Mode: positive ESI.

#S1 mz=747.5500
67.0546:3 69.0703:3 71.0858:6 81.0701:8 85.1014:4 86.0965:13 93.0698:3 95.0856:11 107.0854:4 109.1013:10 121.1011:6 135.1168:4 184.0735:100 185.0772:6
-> Fragments with one fitting formula: 109.1013 C8H13+, 95.0856 C7H11+, 86.0965 C5H12N+, 81.0701 C6H9+, 71.0858 C5H11+. No confident formula. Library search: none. tR 401 s.

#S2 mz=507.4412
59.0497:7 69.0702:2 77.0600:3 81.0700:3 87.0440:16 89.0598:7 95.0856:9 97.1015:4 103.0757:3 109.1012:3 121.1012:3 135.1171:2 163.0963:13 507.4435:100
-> Formula candidates: C32H59O4+ (86% of fragment height). Under C32H59O4+: main product ions: 163.0963 C7H15O4+, 135.1171 C10H15+, 109.1012 C8H13+, 103.0757 C5H11O2+, 97.1015 C7H13+, 95.0856 C7H11+, 87.0440 C4H7O2+, 81.0700 C6H9+, 77.0600 C3H9O2+, 69.0702 C5H9+, 59.0497 C3H7O+. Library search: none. tR 387 s.

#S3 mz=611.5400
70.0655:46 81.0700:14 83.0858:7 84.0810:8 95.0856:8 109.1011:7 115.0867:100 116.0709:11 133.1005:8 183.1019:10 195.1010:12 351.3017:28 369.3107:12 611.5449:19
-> Likely formula C36H70N2O5 ([M+H]+, ion C36H71N2O5+). tR 401 s.
Peak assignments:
369.3107 = C21H41N2O3+
351.3017 = C21H39N2O2+
195.1010 = C11H15O3+
183.1019 = C10H15O3+
116.0709 = C5H10NO2+
115.0867 = C5H11N2O+
109.1011 = C8H13+
95.0856 = C7H11+
84.0810 = C5H10N+
83.0858 = C6H11+
81.0700 = C6H9+
70.0655 = C4H8N+
Candidates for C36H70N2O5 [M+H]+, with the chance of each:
CCCCCCCCCCCCCC(CC(=O)NC(CCCN)C(=O)O)OC(=O)CCCCCCCCCCCC(C)C (in silico): 0.09
NAOrn 15:0/16:0, CCCCCCCCCCCCCCC(=O)OC(CCCCCCCC)CCCCCCC(=O)NC(CCCN)C(=O)O: 0.05
CC(C)CCCCCCCCCCCC(=O)OC(CCCCCCCCCCC(C)C)CC(=O)NC(CCCN)C(=O)O (in silico): 0.03
something else: 0.83

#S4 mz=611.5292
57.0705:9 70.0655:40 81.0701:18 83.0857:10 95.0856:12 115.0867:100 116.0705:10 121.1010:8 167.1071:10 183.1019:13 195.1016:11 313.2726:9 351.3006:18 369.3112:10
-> Fragments with one fitting formula: 116.0705 C5H10NO2+, 115.0867 C5H11N2O+, 95.0856 C7H11+, 83.0857 C6H11+, 81.0701 C6H9+, 70.0655 C4H8N+, 57.0705 C4H9+. No confident formula. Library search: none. tR 409 s.

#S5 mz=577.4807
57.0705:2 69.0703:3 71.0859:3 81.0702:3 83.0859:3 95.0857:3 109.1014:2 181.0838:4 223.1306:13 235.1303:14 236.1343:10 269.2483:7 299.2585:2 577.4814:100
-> Fragments with one fitting formula: 109.1014 C8H13+, 95.0857 C7H11+, 83.0859 C6H11+, 81.0702 C6H9+, 71.0859 C5H11+, 69.0703 C5H9+, 57.0705 C4H9+. No confident formula. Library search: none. tR 447 s.

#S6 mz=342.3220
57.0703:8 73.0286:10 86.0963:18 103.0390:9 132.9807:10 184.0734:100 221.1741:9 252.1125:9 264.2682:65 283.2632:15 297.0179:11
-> Fragments with one fitting formula: 103.0390 C4H7O3+, 86.0963 C5H12N+, 73.0286 C3H5O2+, 57.0703 C4H9+. No confident formula. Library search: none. tR 454 s.

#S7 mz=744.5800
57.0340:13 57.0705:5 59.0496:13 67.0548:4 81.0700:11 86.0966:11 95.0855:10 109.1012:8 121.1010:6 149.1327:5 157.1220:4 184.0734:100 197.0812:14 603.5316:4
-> Fragments with one fitting formula: 109.1012 C8H13+, 95.0855 C7H11+, 86.0966 C5H12N+, 81.0700 C6H9+, 59.0496 C3H7O+, 57.0340 C3H5O+. No confident formula. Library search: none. tR 414 s.

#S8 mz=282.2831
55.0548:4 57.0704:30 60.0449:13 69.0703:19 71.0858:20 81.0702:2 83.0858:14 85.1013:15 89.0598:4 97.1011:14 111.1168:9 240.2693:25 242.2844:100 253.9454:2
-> Fragments with one fitting formula: 71.0858 C5H11+, 69.0703 C5H9+, 60.0449 C2H6NO+, 57.0704 C4H9+. No confident formula. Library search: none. tR 454 s.

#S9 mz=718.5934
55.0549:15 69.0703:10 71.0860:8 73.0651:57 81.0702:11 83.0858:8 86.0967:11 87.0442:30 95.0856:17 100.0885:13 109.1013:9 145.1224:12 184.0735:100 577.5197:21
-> Fragments with one fitting formula: 109.1013 C8H13+, 95.0856 C7H11+, 87.0442 C4H7O2+, 86.0967 C5H12N+, 83.0858 C6H11+, 81.0702 C6H9+, 73.0651 C4H9O+, 71.0860 C5H11+, 69.0703 C5H9+, 55.0549 C4H7+. No confident formula. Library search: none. tR 454 s.

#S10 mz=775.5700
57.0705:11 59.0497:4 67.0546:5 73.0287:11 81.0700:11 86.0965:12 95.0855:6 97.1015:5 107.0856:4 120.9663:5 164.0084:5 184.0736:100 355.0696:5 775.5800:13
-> Tentative composition C45H80N2O6P+. A better scan would help confirm this. tR 457 s.
Peak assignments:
775.5800 = precursor
184.0736 = C5H15NO4P+
107.0856 = C8H11+
97.1015 = C7H13+
95.0855 = C7H11+
86.0965 = C5H12N+
81.0700 = C6H9+
73.0287 = C3H5O2+
67.0546 = C5H7+
59.0497 = C3H7O+
57.0705 = C4H9+

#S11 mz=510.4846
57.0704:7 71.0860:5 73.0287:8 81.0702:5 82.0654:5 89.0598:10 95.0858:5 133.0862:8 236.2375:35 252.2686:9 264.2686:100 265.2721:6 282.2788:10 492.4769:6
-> Tentatively the lipid Cer 32:1;O2 (C32H63NO3, [M+H]+). tR 419 s.
Peak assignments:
492.4769 = C32H62NO2+ (H2O lost)
282.2788 = C18H36NO+
264.2686 = C18H34N+
252.2686 = C17H34N+
236.2375 = C16H30N+
95.0858 = C7H11+
82.0654 = C5H8N+
81.0702 = C6H9+
73.0287 = C3H5O2+
71.0860 = C5H11+
57.0704 = C4H9+

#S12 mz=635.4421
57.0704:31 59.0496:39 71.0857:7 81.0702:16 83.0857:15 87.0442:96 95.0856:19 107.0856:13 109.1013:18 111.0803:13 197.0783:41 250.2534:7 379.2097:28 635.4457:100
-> Fragments with one fitting formula: 109.1013 C8H13+, 107.0856 C8H11+, 95.0856 C7H11+, 87.0442 C4H7O2+, 83.0857 C6H11+, 81.0702 C6H9+, 71.0857 C5H11+, 59.0496 C3H7O+, 57.0704 C4H9+. No confident formula. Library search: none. tR 392 s.

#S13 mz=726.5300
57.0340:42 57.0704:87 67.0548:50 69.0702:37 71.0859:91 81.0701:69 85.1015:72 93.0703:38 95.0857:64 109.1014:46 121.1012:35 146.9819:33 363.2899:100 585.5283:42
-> Fragments with one fitting formula: 109.1014 C8H13+, 95.0857 C7H11+, 93.0703 C7H9+, 85.1015 C6H13+, 81.0701 C6H9+, 71.0859 C5H11+, 69.0702 C5H9+, 67.0548 C5H7+, 57.0704 C4H9+, 57.0340 C3H5O+. Formula candidates: C44H72NO7+ (96% of fragment height). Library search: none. tR 438 s.

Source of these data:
Sample origin: Homo sapiens
MS platform: Q Exactive
Run details: extract: ethanol-water (9:1); clinical group: healthy; material: vagina; method: C18 positive ESI, Q Exactive
Dataset: Amerindians UrbanizationGradient
Repository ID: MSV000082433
